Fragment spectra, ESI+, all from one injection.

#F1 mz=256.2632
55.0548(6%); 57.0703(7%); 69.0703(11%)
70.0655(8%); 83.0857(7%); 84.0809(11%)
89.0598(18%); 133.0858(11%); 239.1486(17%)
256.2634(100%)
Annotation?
Ion C16H34NO+, likely [M+H]+ of C16H33NO; structure open. Elutes at 5.8 min.
Annotated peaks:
256.2634 precursor
84.0809 C5H10N+
83.0857 C6H11+
70.0655 C4H8N+
69.0703 C5H9+
57.0703 C4H9+
55.0548 C4H7+

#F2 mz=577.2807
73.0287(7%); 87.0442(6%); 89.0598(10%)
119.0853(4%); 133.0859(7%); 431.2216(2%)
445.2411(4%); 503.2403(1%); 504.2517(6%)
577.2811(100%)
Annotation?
Precursor loses C5H8O4 to 445.2411, C6H10O4 to 431.2216. Low-mass fragments fit 119.0853 C9H11+, 89.0598 C4H9O2+, 87.0442 C4H7O2+, 73.0287 C3H5O2+. Elutes at 5.8 min.

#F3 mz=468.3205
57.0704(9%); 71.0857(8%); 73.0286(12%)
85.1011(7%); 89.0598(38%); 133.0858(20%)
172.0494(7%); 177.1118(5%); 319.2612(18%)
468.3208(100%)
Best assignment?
Low-mass fragments fit 89.0598 C4H9O2+, 85.1011 C6H13+, 73.0286 C3H5O2+, 71.0857 C5H11+, 57.0704 C4H9+. Elutes at 5.7 min.

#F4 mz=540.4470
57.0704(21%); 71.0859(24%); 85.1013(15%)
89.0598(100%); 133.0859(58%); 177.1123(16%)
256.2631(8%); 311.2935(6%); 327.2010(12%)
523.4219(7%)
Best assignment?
[M+NH4]+ of C28H58O8; a weak lead is CCCCCCCCCCCCCCOCCOCCOCCOCCOCCOCCOCCO or something close to it. Elutes at 5.7 min.
Annotated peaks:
523.4219 C28H59O8+ loss of NH3
327.2010 C14H31O8+
256.2631 C16H34NO+
85.1013 C6H13+
71.0859 C5H11+
57.0704 C4H9+
Candidates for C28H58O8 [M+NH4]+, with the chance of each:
CCCCCCCCCCCCCCOCCOCCOCCOCCOCCOCCOCCO, p=0.52
not listed, p=0.48

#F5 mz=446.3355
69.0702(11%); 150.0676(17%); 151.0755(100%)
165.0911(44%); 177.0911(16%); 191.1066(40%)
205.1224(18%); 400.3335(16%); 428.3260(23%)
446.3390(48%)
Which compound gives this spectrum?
Precursor loses H2O to 428.3260. Low-mass fragments fit 69.0702 C5H9+. Candidate ion formulas, none certain: C26H44N3O3+ (90% of fragment height). Elutes at 5.7 min.

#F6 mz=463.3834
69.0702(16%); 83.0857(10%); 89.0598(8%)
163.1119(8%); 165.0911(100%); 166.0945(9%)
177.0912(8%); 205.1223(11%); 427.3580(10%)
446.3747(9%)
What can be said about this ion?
Low-mass fragments fit 89.0598 C4H9O2+, 83.0857 C6H11+, 69.0702 C5H9+. Elutes at 5.7 min.

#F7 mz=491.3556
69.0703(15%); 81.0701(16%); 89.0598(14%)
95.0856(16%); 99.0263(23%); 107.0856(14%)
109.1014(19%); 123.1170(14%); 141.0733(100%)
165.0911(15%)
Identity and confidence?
Low-mass fragments fit 123.1170 C9H15+, 109.1014 C8H13+, 107.0856 C8H11+, 95.0856 C7H11+, 89.0598 C4H9O2+, 81.0701 C6H9+, 69.0703 C5H9+. Elutes at 5.7 min.

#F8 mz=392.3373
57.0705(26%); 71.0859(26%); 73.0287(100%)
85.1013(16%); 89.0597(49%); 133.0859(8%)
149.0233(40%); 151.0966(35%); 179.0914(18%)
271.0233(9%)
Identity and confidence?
Ion C21H46NO5+, likely [M+NH4]+ of C21H42O5; structure open. Elutes at 5.8 min.
Annotated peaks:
179.0914 C7H15O5+
151.0966 C6H15O4+
85.1013 C6H13+
73.0287 C3H5O2+
71.0859 C5H11+
57.0705 C4H9+
Candidates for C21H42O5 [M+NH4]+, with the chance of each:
CCCCCCCCCCCCCCOCCOCCOCCOC=O (in silico), p=0.19
not listed, p=0.81

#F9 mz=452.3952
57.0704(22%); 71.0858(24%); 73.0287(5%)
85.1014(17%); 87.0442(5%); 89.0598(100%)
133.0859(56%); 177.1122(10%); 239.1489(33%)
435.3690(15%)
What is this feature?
[M+NH4]+ of C24H50O6; probably CCCCCCCCCCCCCCOCCOCCOCCOCCOCCO or a near isomer. Likely class: Organooxygen compounds. Elutes at 5.7 min.
Annotated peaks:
435.3690 C24H51O6+ loss of NH3
239.1489 C10H23O6+
87.0442 C4H7O2+
85.1014 C6H13+
73.0287 C3H5O2+
71.0858 C5H11+
57.0704 C4H9+
Candidates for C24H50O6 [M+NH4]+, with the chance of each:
CCCCCCCCCCCCCCOCCOCCOCCOCCOCCO, p=0.72
not listed, p=0.28

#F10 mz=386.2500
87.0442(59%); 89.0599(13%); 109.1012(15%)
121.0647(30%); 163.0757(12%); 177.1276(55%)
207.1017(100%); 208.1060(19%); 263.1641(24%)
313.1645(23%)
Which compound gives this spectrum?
Low-mass fragments fit 109.1012 C8H13+, 89.0599 C4H9O2+, 87.0442 C4H7O2+. Elutes at 5.8 min.

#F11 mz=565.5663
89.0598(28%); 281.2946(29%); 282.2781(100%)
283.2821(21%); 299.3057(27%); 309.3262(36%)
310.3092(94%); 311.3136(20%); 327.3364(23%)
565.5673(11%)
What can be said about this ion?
[M+H]+ of C36H72N2O2; probably N-[2-(hexadecanoylamino)ethyl]octadecanamide, CCCCCCCCCCCCCCCCCC(=O)NCCNC(=O)CCCCCCCCCCCCCCC or a near isomer. Elutes at 5.7 min.
Annotated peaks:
565.5673 precursor
327.3364 C20H43N2O+
310.3092 C20H40NO+
309.3262 C20H41N2+
299.3057 C18H39N2O+
282.2781 C18H36NO+
281.2946 C18H37N2+
Candidates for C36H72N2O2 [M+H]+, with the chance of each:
N-[2-(hexadecanoylamino)ethyl]octadecanamide, CCCCCCCCCCCCCCCCCC(=O)NCCNC(=O)CCCCCCCCCCCCCCC, p=0.72
not listed, p=0.28

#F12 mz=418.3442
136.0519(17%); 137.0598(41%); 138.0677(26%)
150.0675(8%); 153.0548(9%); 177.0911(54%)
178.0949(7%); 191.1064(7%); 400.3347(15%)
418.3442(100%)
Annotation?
Precursor loses H2O to 400.3347. Candidate ion formulas, none certain: C23H49NO3P+ (96% of fragment height); C25H44N3O2+ (91% of fragment height). Elutes at 5.8 min.

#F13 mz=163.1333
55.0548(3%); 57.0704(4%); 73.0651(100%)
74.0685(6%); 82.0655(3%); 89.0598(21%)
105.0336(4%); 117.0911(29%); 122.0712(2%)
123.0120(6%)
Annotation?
Likely Diethylene glycol diethyl ether, CCOCCOCCOCC (C8H18O3, [M+H]+). Elutes at 5.8 min.
Annotated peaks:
117.0911 C6H13O2+ loss of C2H6O
89.0598 C4H9O2+ loss of C4H10O
73.0651 C4H9O+ loss of C4H10O2
57.0704 C4H9+
Candidates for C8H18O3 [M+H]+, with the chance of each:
Diethylene glycol diethyl ether, CCOCCOCCOCC, p=0.80
not listed, p=0.20

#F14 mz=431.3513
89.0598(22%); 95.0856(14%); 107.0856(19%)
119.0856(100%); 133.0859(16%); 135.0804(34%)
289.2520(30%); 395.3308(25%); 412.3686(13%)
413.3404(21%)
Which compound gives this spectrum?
Ion C28H47O3+, likely [M+H]+ of C28H46O3; structure open. Elutes at 5.7 min.
Annotated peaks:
413.3404 C28H45O2+ loss of H2O
395.3308 C28H43O+ loss of 2 H2O
289.2520 C20H33O+
135.0804 C9H11O+
119.0856 C9H11+
107.0856 C8H11+
95.0856 C7H11+

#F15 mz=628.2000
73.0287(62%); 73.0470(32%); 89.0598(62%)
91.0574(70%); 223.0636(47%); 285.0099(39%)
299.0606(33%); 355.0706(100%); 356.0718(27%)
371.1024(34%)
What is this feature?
Likely siloxane background ion. Elutes at 5.8 min.

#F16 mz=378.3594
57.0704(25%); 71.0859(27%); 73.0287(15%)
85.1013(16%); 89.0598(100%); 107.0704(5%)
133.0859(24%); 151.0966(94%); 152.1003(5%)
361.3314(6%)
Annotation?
[M+NH4]+ of C21H44O4; probably 2-[2-(2-pentadecoxyethoxy)ethoxy]ethanol, CCCCCCCCCCCCCCCOCCOCCOCCO or a near isomer. Elutes at 5.8 min.
Annotated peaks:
361.3314 C21H45O4+ loss of NH3
151.0966 C6H15O4+
107.0704 C4H11O3+
85.1013 C6H13+
73.0287 C3H5O2+
71.0859 C5H11+
57.0704 C4H9+
Candidates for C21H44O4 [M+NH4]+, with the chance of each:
2-[2-(2-pentadecoxyethoxy)ethoxy]ethanol, CCCCCCCCCCCCCCCOCCOCCOCCO, p=0.70
not listed, p=0.30

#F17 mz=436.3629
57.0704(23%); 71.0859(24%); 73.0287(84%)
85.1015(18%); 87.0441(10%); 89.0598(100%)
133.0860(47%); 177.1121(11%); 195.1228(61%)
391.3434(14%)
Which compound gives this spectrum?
Ion C23H50NO6+, likely [M+NH4]+ of C23H46O6; structure open. Likely class: Carboxylic acids and derivatives. Elutes at 5.8 min.
Annotated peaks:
391.3434 C22H47O5+ loss of CH3NO
195.1228 C8H19O5+
87.0441 C4H7O2+
85.1015 C6H13+
73.0287 C3H5O2+
71.0859 C5H11+
57.0704 C4H9+
Candidates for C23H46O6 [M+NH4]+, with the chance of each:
CCCCCCCCCCCCCCOCCOCCOCCOCCOC=O (in silico), p=0.21
not listed, p=0.79

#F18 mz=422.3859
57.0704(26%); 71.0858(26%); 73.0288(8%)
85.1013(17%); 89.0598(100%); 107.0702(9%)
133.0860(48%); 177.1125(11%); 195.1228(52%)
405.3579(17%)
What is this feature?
[M+NH4]+ of C23H48O5; a weak lead is 2-[2-[2-(2-pentadecoxyethoxy)ethoxy]ethoxy]ethanol, CCCCCCCCCCCCCCCOCCOCCOCCOCCO or something close to it. Elutes at 5.8 min.
Annotated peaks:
405.3579 C23H49O5+ loss of NH3
195.1228 C8H19O5+
107.0702 C4H11O3+
85.1013 C6H13+
73.0288 C3H5O2+
71.0858 C5H11+
57.0704 C4H9+
Candidates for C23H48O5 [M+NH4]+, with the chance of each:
2-[2-[2-(2-pentadecoxyethoxy)ethoxy]ethoxy]ethanol, CCCCCCCCCCCCCCCOCCOCCOCCOCCO, p=0.70
not listed, p=0.30

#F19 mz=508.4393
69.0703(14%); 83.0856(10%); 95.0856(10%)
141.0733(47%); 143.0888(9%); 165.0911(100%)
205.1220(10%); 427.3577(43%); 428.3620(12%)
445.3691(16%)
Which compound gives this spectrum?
Ion formula probably C31H58NO4+. This scan alone may not settle the call. Elutes at 5.7 min.
Annotated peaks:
445.3691 C29H49O3+ loss of C2H9NO
427.3577 C29H47O2+ loss of C2H11NO2
205.1220 C13H17O2+
165.0911 C10H13O2+
95.0856 C7H11+
83.0856 C6H11+
69.0703 C5H9+

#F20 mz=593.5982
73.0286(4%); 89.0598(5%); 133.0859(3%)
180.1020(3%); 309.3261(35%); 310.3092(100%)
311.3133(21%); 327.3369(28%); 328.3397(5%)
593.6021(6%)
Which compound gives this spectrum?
[M+H]+ of C38H76N2O2; probably CCCCCCCCCCCCCCCCCC(=O)NCCNC(=O)CCCCCCCCCCCCCCCCC or a near isomer. Elutes at 5.7 min.
Annotated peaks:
593.6021 precursor
327.3369 C20H43N2O+
310.3092 C20H40NO+
309.3261 C20H41N2+
73.0286 C3H5O2+
Candidates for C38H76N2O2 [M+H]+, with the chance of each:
CCCCCCCCCCCCCCCCCC(=O)NCCNC(=O)CCCCCCCCCCCCCCCCC, p=0.75
not listed, p=0.25

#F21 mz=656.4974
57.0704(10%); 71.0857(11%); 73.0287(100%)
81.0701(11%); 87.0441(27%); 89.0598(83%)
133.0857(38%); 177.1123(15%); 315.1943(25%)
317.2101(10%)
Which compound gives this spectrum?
Ion C33H70NO11+, likely [M+NH4]+ of C33H66O11; structure open. This scan alone may not settle the call. Elutes at 5.8 min.
Annotated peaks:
317.2101 C20H29O3+
315.1943 C20H27O3+
177.1123 C8H17O4+
133.0857 C6H13O3+
89.0598 C4H9O2+
87.0441 C4H7O2+
81.0701 C6H9+
73.0287 C3H5O2+
71.0857 C5H11+
57.0704 C4H9+
Candidates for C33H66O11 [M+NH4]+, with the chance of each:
CCCCCCCCCCCCCOCCOCCOCCOCCOCCOCCOCCOCCOCCC(=O)OC, p=0.04
CCCCCCCCCCCCCOCCOCCOCCOCCOCCOCCOCCOCCOCCOC(C)=O, p=0.04
CCCCCCCCCCOCCOCCOCCOCCOCCOCCOCCOCCOCCC(=O)OC(C)(C)C, p=0.03
not listed, p=0.89

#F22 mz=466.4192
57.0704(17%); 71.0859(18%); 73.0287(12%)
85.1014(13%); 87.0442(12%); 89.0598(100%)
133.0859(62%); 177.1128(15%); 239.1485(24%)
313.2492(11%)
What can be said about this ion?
Low-mass fragments fit 89.0598 C4H9O2+, 87.0442 C4H7O2+, 85.1014 C6H13+, 73.0287 C3H5O2+, 71.0859 C5H11+, 57.0704 C4H9+. Elutes at 5.8 min.

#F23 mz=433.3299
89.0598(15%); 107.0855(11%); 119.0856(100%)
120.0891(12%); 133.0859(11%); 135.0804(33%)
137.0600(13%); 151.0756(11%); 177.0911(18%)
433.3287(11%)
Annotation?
Ion formula probably C27H45O4+. This scan alone may not settle the call. Elutes at 5.8 min.
Annotated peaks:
433.3287 precursor
177.0911 C11H13O2+
151.0756 C9H11O2+
137.0600 C8H9O2+
135.0804 C9H11O+
119.0856 C9H11+
107.0855 C8H11+

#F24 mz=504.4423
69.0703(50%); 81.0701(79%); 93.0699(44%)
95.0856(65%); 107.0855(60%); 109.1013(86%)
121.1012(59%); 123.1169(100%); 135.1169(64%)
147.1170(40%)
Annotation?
Ion C32H58NO3+, likely [M+NH4]+ of C32H54O3; structure open. Elutes at 5.7 min.
Annotated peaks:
147.1170 C11H15+
135.1169 C10H15+
123.1169 C9H15+
121.1012 C9H13+
109.1013 C8H13+
107.0855 C8H11+
95.0856 C7H11+
93.0699 C7H9+
81.0701 C6H9+
69.0703 C5H9+

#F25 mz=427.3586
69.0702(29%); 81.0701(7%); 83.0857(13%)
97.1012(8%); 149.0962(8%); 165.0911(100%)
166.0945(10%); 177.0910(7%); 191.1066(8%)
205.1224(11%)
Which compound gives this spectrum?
Ion C29H47O2+, likely [M+H]+ of C29H46O2; structure open. Elutes at 5.7 min.
Annotated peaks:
205.1224 C13H17O2+
191.1066 C12H15O2+
177.0910 C11H13O2+
165.0911 C10H13O2+
149.0962 C10H13O+
97.1012 C7H13+
83.0857 C6H11+
81.0701 C6H9+
69.0702 C5H9+
Candidates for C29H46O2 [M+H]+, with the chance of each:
CC(C)=CCCC(C)=CCCC(C)CCCC1(C)CCc2c(C)c(O)c(C)c(C)c2O1, p=0.49
not listed, p=0.51

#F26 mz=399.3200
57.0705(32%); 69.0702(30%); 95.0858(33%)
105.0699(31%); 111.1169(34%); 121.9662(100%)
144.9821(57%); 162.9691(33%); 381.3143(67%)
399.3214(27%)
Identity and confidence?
Low-mass fragments fit 111.1169 C8H15+, 105.0699 C8H9+, 95.0858 C7H11+, 69.0702 C5H9+, 57.0705 C4H9+. Elutes at 5.8 min.

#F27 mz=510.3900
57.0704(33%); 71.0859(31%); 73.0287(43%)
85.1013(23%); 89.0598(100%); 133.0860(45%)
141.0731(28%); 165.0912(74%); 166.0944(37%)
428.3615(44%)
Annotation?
Low-mass fragments fit 89.0598 C4H9O2+, 85.1013 C6H13+, 73.0287 C3H5O2+, 71.0859 C5H11+, 57.0704 C4H9+. Elutes at 5.7 min.

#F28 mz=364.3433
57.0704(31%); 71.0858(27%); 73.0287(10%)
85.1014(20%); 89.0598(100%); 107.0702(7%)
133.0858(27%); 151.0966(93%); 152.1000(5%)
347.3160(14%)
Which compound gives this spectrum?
[M+NH4]+ of C20H42O4; a weak lead is 2-[2-(2-tetradecoxyethoxy)ethoxy]ethanol, CCCCCCCCCCCCCCOCCOCCOCCO or something close to it. Elutes at 5.7 min.
Annotated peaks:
347.3160 C20H43O4+ loss of NH3
151.0966 C6H15O4+
107.0702 C4H11O3+
85.1014 C6H13+
73.0287 C3H5O2+
71.0858 C5H11+
57.0704 C4H9+
Candidates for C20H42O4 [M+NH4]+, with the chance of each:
2-[2-(2-tetradecoxyethoxy)ethoxy]ethanol, CCCCCCCCCCCCCCOCCOCCOCCO, p=0.59
not listed, p=0.41

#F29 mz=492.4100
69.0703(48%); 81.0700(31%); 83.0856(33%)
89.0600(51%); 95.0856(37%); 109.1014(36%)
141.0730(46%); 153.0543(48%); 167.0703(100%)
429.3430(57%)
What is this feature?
Low-mass fragments fit 109.1014 C8H13+, 95.0856 C7H11+, 89.0600 C4H9O2+, 83.0856 C6H11+, 81.0700 C6H9+, 69.0703 C5H9+. Elutes at 5.8 min.

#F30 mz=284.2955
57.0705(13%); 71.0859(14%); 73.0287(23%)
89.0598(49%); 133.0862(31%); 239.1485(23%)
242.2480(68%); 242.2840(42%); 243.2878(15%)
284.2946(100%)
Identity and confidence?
Ion formula C18H38NO+; adduct and structure open. Possibly formed in the source. Elutes at 5.8 min.

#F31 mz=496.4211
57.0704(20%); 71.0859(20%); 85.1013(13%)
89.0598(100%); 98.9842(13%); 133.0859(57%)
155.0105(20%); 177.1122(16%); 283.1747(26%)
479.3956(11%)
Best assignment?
[M+NH4]+ of C26H54O7; a weak lead is 3,6,9,12,15,18-Hexaoxadotriacontan-1-ol, CCCCCCCCCCCCCCOCCOCCOCCOCCOCCOCCO or something close to it. Elutes at 5.7 min.
Annotated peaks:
479.3956 C26H55O7+ loss of NH3
283.1747 C12H27O7+
85.1013 C6H13+
71.0859 C5H11+
57.0704 C4H9+
Candidates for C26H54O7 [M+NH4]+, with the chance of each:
3,6,9,12,15,18-Hexaoxadotriacontan-1-ol, CCCCCCCCCCCCCCOCCOCCOCCOCCOCCOCCO, p=0.57
not listed, p=0.43

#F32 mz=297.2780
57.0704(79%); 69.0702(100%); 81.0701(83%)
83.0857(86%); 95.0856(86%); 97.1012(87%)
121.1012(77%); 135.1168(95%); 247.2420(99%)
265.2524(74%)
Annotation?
Tentatively the lipid FA 18:1 methyl ester (C19H36O2, [M+H]+). Elutes at 5.7 min.
Annotated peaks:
265.2524 C18H33O+ loss of CH4O
247.2420 C18H31+ loss of CH6O2
135.1168 C10H15+
121.1012 C9H13+
97.1012 C7H13+
95.0856 C7H11+
83.0857 C6H11+
81.0701 C6H9+
69.0702 C5H9+
57.0704 C4H9+

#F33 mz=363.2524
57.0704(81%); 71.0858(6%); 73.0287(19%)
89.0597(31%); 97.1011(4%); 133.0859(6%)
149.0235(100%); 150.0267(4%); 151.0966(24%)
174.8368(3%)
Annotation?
[M+H]+ of C22H34O4; a weak lead is Diheptyl phthalate, CCCCCCCOC(=O)c1ccccc1C(=O)OCCCCCCC or something close to it. Likely class: Benzene and substituted derivatives. Elutes at 5.8 min.
Annotated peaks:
151.0966 C6H15O4+
149.0235 C8H5O3+
73.0287 C3H5O2+
71.0858 C5H11+
57.0704 C4H9+
Candidates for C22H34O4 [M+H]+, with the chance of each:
Diisoheptyl phthalate, CC(C)CCCCOC(=O)c1ccccc1C(=O)OCCCCC(C)C, p=0.30
Diheptyl phthalate, CCCCCCCOC(=O)c1ccccc1C(=O)OCCCCCCC, p=0.13
bis(4,4-dimethylpentyl) benzene-1,2-dicarboxylate, CC(C)(C)CCCOC(=O)c1ccccc1C(=O)OCCCC(C)(C)C, p=0.08
bis(2-ethylpentyl) benzene-1,2-dicarboxylate, CCCC(CC)COC(=O)c1ccccc1C(=O)OCC(CC)CCC, p=0.05
bis(4-methylhexyl) benzene-1,2-dicarboxylate, CCC(C)CCCOC(=O)c1ccccc1C(=O)OCCCC(C)CC, p=0.05
not listed, p=0.39

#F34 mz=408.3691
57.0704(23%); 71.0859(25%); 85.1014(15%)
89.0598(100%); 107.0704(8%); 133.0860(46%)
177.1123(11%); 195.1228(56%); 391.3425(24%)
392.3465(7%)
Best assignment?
[M+NH4]+ of C22H46O5; a weak lead is 2-[2-[2-(2-tetradecoxyethoxy)ethoxy]ethoxy]ethanol, CCCCCCCCCCCCCCOCCOCCOCCOCCO or something close to it. Elutes at 5.7 min.
Annotated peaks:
391.3425 C22H47O5+ loss of NH3
195.1228 C8H19O5+
107.0704 C4H11O3+
85.1014 C6H13+
71.0859 C5H11+
57.0704 C4H9+
Candidates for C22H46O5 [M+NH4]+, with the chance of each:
2-[2-[2-(2-tetradecoxyethoxy)ethoxy]ethoxy]ethanol, CCCCCCCCCCCCCCOCCOCCOCCOCCO, p=0.68
not listed, p=0.32

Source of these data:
Source: Rattus norvegicus
Acquired on: Q Exactive
Sample: material: feces
Dataset: ONR RatStudy
